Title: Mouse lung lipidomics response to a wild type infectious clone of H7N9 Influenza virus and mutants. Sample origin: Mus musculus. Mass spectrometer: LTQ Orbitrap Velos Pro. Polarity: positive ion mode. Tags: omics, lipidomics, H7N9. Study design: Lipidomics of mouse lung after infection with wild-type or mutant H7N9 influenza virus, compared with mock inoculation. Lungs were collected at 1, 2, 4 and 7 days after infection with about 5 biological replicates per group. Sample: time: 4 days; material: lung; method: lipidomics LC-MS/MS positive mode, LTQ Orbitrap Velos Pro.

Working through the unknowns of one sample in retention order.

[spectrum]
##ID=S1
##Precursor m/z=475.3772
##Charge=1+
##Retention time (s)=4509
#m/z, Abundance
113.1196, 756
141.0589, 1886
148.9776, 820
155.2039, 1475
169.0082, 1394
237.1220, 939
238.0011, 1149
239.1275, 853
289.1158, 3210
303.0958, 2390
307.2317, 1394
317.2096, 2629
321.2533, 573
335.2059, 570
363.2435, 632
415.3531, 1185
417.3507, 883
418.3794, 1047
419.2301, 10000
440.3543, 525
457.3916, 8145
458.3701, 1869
Best ion formula, uncertain: C30H51O4+. Some main peaks are unassigned, so the spectrum may be mixed.

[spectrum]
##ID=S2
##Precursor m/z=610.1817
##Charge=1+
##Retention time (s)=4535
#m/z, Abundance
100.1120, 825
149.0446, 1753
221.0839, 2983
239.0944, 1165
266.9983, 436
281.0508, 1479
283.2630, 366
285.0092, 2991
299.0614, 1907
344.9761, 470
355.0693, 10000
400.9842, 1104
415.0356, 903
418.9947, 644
Small ions: 149.0446 C5H9O5+, 100.1120 C6H14N+.

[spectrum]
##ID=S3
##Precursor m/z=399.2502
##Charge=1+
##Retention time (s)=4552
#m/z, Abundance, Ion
199.0398, 1415, 
255.1817, 1661, 
273.2314, 419, 
299.1619, 10000, C12H28O6P+
300.0603, 368, 
381.2411, 1273, C18H38O6P+ loss of H2O
Tentatively Tri(butoxyethyl)phosphate, CCCCOCCOP(=O)(OCCOCCCC)OCCOCCCC (C18H39O7P, [M+H]+).
Chance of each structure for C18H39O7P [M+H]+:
Tri(butoxyethyl)phosphate, CCCCOCCOP(=O)(OCCOCCCC)OCCOCCCC, p=55%
something else, p=45%
